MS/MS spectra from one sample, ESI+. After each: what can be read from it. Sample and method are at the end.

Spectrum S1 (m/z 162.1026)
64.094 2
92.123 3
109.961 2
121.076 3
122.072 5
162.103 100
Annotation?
The ion is C9H12N3+. A better scan would help confirm this. (p = 0.96). Elutes at 10.1 min.
Peaks:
m/z 121.076 C7H9N2+ (loss of C2H3N)
m/z 122.072 C6H8N3+ (loss of C3H4)
m/z 162.103 C9H12N3+ precursor

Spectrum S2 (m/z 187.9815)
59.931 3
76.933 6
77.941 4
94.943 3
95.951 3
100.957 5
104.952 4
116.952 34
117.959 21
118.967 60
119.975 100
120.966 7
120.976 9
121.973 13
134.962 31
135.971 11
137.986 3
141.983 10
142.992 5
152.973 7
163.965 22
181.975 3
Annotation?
Likely inorganic or metal-containing ion. (p = 0.80). Elutes at 10.1 min.

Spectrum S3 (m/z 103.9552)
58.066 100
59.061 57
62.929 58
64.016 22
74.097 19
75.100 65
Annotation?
Likely inorganic or metal-containing ion. A better scan would help confirm this. (p = 0.76). Elutes at 10.1 min.

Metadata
Organism: Homo sapiens
Instrument: Q Exactive
Dose: dilution factor 1
Method: Luna 1.6 um C18 Polar
Material: serum (NIST SRM 1950)
Extract: 80% ethanol
Title: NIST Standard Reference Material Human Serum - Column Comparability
